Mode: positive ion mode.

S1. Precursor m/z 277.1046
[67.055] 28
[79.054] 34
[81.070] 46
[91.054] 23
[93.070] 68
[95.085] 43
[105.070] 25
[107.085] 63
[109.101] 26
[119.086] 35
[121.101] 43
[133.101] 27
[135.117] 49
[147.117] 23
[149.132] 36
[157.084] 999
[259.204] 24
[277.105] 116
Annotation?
Ion C13H18NaO5+, likely [M+Na]+ of C13H18O5; structure open. Observed at 238 s.
Fragment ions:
81.070 C6H9+ loss of C7H9NaO5
93.070 C7H9+ loss of C6H9NaO5
95.085 C7H11+ loss of C6H7NaO5
107.085 C8H11+ loss of C5H7NaO5
121.101 C9H13+ loss of C4H5NaO5
135.117 C10H15+ loss of C3H3NaO5
157.084 C6H14NaO3+ loss of C7H4O2
277.105 precursor

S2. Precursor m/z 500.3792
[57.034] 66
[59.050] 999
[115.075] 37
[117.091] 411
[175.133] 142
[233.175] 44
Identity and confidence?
[M+NH4]+ of C24H50O9, probably PPG (8), CC(O)COC(C)COC(C)COC(C)COC(C)COC(C)COC(C)COC(C)CO. Class: Organooxygen compounds. Observed at 240 s.
Ranked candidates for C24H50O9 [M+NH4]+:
PPG (8), CC(O)COC(C)COC(C)COC(C)COC(C)COC(C)COC(C)COC(C)CO, p=0.72
CC(O)COC(C)COC(C)COC(C)COCC(C)OCC(C)OCC(C)OCC(C)O, p=0.06
other, p=0.22
Fragment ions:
57.034 C3H5O+
59.050 C3H7O+
117.091 C6H13O2+
175.133 C9H19O3+
233.175 C12H25O4+

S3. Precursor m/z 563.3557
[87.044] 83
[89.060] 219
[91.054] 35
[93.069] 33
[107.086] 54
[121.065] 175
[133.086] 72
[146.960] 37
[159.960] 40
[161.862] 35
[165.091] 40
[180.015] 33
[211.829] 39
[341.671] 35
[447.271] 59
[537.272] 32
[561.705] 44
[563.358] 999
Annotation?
Tentative composition C30H52NaO8+. This scan alone may not settle the call. Observed at 239 s.
Ranked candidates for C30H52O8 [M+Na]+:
CCCCCCCCCCCC(=O)OCCOCCOCCOCCOCCOCc1ccc(OC)cc1, p=0.24
other, p=0.76
Fragment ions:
87.044 C4H7O2+
91.054 C7H7+
93.069 C7H9+
107.086 C8H11+
121.065 C8H9O+
165.091 C10H13O2+
447.271 C24H40NaO6+ loss of C6H12O2
563.358 precursor

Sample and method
Species: Homo sapiens
Acquired on: Q Exactive
Run details: method: C18 reverse phase, positive ESI, Q Exactive; treatment: bacteriophage therapy with antibiotics; material: nasal cavity swab; extract: ethanol-water (1:1); time: day 16; clinical group: Staphylococcus aureus device infection
Dataset: Bacteriophage
Keywords: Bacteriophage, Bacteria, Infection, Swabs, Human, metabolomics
